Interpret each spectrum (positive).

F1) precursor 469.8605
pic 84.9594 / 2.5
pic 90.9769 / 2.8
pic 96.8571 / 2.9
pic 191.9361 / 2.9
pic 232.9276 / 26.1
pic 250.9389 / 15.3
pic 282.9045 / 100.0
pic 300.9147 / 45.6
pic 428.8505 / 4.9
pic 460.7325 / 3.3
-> Reads as inorganic or metal-containing ion. RT = 387 s

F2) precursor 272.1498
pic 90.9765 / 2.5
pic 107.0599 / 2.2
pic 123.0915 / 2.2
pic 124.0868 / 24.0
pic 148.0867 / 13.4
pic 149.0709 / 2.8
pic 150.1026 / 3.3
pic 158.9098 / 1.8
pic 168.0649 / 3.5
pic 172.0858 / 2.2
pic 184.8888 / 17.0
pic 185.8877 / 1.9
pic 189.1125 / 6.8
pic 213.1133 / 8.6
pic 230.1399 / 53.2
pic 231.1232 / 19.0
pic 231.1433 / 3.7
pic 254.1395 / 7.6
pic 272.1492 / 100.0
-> Precursor loses H2O to 254.1395, C2H2O to 230.1399. Tentative formulas, best first: C14H18N5O+ (72% of fragment height). Top candidate: [M+H]+ of C14H17N5O. Assuming C14H18N5O+: assigned ions: 254.1395 C14H16N5+, 231.1232 C12H15N4O+, 230.1399 C12H16N5+, 213.1133 C12H13N4+, 189.1125 C10H13N4+, 150.1026 C8H12N3+, 149.0709 C8H9N2O+, 148.0867 C8H10N3+, 124.0868 C6H10N3+, 123.0915 C7H11N2+, 107.0599 C6H7N2+. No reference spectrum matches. RT = 354 s

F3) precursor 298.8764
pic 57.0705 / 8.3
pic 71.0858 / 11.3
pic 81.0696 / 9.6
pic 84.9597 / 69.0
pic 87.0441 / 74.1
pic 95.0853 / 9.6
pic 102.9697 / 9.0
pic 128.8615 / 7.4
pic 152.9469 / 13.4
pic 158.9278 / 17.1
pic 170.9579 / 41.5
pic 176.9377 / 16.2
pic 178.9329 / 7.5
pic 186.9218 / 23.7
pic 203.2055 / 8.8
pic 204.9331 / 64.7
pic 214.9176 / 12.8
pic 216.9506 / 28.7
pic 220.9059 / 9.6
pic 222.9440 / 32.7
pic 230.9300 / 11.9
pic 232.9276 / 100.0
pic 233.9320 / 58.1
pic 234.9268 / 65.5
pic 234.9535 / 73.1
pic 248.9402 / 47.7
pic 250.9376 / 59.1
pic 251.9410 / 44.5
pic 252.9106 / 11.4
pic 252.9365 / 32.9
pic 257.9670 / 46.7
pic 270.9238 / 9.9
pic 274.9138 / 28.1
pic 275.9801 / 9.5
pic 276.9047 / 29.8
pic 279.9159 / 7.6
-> Reads as inorganic or metal-containing ion. RT = 399 s

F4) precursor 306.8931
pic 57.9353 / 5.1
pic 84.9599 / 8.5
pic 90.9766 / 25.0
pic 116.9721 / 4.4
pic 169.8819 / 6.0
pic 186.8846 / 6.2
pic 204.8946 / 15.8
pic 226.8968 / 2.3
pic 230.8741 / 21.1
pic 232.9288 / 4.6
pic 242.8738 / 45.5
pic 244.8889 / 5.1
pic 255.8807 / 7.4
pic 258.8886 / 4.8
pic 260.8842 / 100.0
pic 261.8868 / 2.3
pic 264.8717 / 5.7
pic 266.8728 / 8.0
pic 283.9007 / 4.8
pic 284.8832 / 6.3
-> Reads as inorganic or metal-containing ion. RT = 375 s

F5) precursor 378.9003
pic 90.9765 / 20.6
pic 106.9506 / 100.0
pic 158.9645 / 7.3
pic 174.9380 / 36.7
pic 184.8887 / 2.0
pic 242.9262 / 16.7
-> Reads as inorganic or metal-containing ion. RT = 360 s

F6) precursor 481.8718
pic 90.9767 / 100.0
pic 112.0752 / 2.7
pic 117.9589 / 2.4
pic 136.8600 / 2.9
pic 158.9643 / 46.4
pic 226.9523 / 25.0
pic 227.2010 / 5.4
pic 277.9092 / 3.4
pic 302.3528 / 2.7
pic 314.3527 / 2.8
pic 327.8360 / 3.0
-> Reads as inorganic or metal-containing ion. RT = 359 s

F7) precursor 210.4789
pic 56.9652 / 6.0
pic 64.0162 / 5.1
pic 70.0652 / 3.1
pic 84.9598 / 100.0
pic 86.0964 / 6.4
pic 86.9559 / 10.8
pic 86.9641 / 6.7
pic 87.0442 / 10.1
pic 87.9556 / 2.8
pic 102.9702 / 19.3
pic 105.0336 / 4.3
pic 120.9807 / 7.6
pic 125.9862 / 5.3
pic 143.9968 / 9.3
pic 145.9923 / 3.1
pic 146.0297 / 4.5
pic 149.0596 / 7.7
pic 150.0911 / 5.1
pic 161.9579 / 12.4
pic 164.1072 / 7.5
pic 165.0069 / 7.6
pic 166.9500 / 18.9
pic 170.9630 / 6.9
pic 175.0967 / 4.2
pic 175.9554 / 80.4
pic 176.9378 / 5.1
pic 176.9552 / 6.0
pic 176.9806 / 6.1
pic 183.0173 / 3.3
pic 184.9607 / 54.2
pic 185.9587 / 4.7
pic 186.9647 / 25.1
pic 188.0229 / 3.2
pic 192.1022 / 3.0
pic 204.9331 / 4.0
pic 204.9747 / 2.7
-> Formula: undetermined. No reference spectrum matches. RT = 387 s

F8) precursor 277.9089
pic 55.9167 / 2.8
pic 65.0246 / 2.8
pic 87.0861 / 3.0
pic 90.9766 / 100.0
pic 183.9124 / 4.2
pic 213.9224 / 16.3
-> Reads as inorganic or metal-containing ion. RT = 362 s

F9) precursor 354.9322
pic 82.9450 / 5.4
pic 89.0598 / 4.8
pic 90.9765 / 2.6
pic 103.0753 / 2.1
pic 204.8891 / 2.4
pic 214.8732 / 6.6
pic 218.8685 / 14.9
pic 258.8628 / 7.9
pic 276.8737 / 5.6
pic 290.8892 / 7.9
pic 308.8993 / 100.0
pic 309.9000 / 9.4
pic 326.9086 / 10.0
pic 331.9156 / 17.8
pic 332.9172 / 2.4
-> Reads as inorganic or metal-containing ion. RT = 361 s

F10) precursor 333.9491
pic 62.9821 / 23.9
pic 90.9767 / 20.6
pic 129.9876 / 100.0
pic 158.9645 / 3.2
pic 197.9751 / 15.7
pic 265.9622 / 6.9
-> Reads as inorganic or metal-containing ion. RT = 335 s

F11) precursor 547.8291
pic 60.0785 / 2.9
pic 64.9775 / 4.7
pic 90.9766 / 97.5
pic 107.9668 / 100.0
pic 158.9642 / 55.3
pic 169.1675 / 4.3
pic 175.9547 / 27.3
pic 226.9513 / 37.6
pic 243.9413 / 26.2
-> Reads as inorganic or metal-containing ion. RT = 345 s

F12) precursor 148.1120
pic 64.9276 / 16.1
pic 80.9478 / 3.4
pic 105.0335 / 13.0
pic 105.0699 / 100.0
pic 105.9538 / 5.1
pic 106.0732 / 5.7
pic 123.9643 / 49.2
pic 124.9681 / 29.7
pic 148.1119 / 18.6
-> Best ion formula, uncertain: C10H14N+. May be an in-source fragment. RT = 361 s

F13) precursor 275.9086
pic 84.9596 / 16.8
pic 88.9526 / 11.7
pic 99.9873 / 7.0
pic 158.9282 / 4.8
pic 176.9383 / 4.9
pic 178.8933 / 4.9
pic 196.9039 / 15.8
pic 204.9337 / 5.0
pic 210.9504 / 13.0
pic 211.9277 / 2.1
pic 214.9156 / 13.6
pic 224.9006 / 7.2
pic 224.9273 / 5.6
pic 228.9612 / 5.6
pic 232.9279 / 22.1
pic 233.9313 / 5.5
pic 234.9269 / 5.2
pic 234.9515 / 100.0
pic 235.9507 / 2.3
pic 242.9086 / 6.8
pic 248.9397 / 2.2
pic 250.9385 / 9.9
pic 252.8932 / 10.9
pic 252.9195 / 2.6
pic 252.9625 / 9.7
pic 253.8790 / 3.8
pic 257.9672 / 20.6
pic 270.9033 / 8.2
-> Reads as inorganic or metal-containing ion. RT = 392 s

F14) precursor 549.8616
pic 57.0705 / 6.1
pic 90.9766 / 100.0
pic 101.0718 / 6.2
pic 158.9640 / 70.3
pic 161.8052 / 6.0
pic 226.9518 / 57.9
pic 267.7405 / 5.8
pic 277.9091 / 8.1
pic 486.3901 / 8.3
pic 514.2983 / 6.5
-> Reads as inorganic or metal-containing ion. RT = 360 s

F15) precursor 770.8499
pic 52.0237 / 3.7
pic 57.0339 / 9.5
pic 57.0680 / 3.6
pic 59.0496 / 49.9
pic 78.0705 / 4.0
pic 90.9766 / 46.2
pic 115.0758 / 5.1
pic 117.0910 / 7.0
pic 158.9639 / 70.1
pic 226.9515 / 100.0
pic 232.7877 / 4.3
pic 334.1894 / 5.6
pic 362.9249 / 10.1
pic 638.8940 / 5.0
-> Low-mass fragments fit 117.0910 C6H13O2+, 115.0758 C6H11O2+, 59.0496 C3H7O+, 57.0339 C3H5O+. Formula: undetermined. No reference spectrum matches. RT = 293 s

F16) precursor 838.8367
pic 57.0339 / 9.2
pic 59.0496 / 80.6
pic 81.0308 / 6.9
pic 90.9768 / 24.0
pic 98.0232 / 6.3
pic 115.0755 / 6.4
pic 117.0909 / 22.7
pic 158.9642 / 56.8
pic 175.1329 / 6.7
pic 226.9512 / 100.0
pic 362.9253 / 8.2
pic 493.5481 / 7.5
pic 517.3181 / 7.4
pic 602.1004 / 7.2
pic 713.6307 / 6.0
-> Low-mass fragments fit 115.0755 C6H11O2+, 98.0232 C4H4NO2+, 59.0496 C3H7O+, 57.0339 C3H5O+. Formula: undetermined. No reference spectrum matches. RT = 287 s

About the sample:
Instrument: Q Exactive
Study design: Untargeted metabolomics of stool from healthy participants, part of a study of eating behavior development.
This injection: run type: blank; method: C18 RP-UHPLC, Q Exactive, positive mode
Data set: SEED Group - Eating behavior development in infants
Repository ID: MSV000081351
